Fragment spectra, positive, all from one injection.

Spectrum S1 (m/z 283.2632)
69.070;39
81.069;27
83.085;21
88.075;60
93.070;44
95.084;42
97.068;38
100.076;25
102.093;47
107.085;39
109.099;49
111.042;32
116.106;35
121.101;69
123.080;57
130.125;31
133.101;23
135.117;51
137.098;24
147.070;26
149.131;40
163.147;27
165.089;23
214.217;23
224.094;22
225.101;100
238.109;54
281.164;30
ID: Composition C18H35O2+; not identified further. Some main peaks are unassigned, so the spectrum may be mixed. It comes off at 6.3 min.

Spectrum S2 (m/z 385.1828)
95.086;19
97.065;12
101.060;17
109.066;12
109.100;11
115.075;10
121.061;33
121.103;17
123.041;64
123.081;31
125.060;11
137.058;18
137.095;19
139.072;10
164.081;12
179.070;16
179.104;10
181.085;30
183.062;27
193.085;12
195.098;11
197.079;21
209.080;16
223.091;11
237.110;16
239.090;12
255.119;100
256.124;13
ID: Small ions: 125.060 C7H9O2+, 109.100 C8H13+, 101.060 C5H9O2+, 97.065 C6H9O+. No confident formula. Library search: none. It comes off at 6.6 min.

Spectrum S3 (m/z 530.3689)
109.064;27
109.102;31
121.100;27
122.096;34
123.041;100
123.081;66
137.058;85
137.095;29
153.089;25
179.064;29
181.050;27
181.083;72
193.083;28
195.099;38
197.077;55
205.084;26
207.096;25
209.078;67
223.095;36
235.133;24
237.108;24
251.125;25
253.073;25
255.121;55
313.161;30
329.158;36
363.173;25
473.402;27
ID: Ion formula probably C28H52NO8+. A better scan would help confirm this. It comes off at 6.4 min.

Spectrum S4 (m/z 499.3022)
113.061;7
121.063;6 <C6H10NaO+>
121.101;6 <C9H13+>
123.041;21
123.080;8
123.115;8 <C9H15+>
125.096;6 <C8H13O+>
135.077;8 <C7H12NaO+>
137.056;11 <C6H10NaO2+>
139.074;11 <C8H11O2+>
163.072;7 <C8H12NaO2+>
177.089;8 <C9H14NaO2+>
179.071;6
179.106;6 <C11H15O2+>
181.083;12 <C8H14NaO3+>
183.062;12 <C7H12NaO4+>
195.100;14 <C11H15O3+>
197.078;12 <C8H14NaO4+>
209.081;9 <C11H13O4+>
223.094;6 <C10H16NaO4+>
235.130;11 <C12H20NaO3+>
237.109;6 <C11H18NaO4+>
253.102;8
253.143;6 <C14H21O4+>
255.119;10 <C11H20NaO5+>
295.154;7 <C16H23O5+>
497.294;7
499.304;100 <C28H44NaO6+ (precursor)>
ID: Likely formula C28H44O6 ([M+Na]+, ion C28H44NaO6+). This ion alone may not settle the call. It comes off at 6.4 min.

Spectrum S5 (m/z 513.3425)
123.041;8
133.064;24 <C9H9O+>
135.044;7 <C8H7O2+>
135.080;21 <C9H11O+>
151.075;9 <C9H11O2+>
153.055;17 <C8H9O3+>
161.059;66 <C10H9O2+>
162.064;6
163.075;65 <C10H11O2+>
164.080;8
179.070;45 <C10H11O3+>
181.050;100 <C9H9O4+>
181.085;23 <C10H13O3+>
182.053;11
189.054;18 <C11H9O3+>
191.070;19 <C11H11O3+>
207.066;80 <C11H11O4+>
208.066;12
209.080;37 <C11H13O4+>
210.084;7
225.075;37 <C11H13O5+>
235.060;62 <C12H11O5+>
235.133;7 <C14H19O3+>
236.064;8
253.071;48 <C12H13O6+>
254.073;10
263.129;15
309.132;7
ID: Likely formula C28H48O8 ([M+H]+, ion C28H49O8+). It comes off at 6.4 min.

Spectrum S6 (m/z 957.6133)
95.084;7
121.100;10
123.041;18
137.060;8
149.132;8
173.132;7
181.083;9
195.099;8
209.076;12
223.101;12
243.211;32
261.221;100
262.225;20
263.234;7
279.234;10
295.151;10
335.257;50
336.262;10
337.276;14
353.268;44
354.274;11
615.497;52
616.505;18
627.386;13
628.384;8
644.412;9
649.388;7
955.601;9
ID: Small ions: 173.132 C13H17+, 149.132 C11H17+. No confident formula. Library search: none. It comes off at 6.6 min.

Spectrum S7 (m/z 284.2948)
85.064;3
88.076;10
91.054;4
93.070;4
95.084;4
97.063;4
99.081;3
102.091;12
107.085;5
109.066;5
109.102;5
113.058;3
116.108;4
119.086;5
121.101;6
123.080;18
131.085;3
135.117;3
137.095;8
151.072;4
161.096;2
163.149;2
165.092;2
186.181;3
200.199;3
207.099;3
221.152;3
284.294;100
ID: Composition C18H38NO+; not identified further. It comes off at 6.4 min.

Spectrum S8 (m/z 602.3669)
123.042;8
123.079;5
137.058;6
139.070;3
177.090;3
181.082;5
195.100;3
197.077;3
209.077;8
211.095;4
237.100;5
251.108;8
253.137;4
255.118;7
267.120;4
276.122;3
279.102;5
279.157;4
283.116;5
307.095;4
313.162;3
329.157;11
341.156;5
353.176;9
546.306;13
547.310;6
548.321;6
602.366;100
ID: No confident formula. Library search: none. It comes off at 6.3 min.

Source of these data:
Species: Engyodontium album
Mass spectrometer: impact HD
Preparation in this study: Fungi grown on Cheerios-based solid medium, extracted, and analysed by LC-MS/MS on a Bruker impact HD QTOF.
Material: fungal culture extract
Medium: Cheerios-based medium
Title: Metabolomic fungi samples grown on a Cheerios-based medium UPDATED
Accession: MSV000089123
